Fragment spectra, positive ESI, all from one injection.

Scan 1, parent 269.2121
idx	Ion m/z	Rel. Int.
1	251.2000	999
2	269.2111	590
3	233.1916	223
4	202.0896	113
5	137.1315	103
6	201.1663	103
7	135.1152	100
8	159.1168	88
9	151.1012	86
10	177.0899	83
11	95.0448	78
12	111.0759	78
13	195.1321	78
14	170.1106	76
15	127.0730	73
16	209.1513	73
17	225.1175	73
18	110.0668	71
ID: Ion formula probably C16H29O3+. Confidence 0.57. RT 219 s.
Peaks:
  135.1152 C10H15+
  137.1315 C10H17+
  209.1513 C13H21O2+ (C3H8O lost)
  251.2000 C16H27O2+ (H2O lost)
  269.2111 C16H29O3+ precursor

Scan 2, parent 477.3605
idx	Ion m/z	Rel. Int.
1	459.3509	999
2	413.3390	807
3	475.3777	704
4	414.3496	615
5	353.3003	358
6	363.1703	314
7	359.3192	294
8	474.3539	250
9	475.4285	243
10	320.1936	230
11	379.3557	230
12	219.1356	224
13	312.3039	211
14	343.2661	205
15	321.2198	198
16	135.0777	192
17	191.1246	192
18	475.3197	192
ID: Ion formula probably C29H49O5+. This scan alone may not settle the call. RT 350 s.

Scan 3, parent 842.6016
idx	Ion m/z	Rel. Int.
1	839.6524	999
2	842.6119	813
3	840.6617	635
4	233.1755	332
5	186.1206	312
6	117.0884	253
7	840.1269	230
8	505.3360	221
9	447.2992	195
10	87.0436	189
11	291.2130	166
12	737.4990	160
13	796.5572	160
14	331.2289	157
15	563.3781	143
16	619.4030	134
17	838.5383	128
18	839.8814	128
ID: Mass differences fit C2H6O to 796.5572. By mass alone: 87.0436 C4H7O2+. RT 392 s.

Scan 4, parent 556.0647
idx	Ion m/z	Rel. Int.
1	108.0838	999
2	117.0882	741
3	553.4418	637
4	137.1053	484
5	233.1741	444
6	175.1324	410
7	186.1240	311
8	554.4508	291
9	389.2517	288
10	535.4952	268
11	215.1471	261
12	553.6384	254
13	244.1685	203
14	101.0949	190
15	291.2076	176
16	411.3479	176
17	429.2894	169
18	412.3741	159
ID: No annotation. RT 394 s.

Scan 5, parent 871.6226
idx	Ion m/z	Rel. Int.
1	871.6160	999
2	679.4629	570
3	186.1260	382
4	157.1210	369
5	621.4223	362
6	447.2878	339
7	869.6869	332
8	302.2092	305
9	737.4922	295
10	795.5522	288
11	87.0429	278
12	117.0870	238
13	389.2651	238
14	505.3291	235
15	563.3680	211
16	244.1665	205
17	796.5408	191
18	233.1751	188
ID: By mass alone: 87.0429 C4H7O2+. RT 404 s.

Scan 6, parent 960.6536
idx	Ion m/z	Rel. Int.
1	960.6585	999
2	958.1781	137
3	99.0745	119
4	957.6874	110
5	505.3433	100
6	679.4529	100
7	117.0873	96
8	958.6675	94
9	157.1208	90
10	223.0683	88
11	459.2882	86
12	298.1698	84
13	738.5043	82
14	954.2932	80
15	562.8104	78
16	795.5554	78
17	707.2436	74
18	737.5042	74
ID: Ion formula probably C51H95NO13P+. RT 437 s.

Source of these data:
Sample origin: Homo sapiens
Instrument: maXis
Material: skin
Clinical group: healthy
Dataset: DrugMetabolism
Accession: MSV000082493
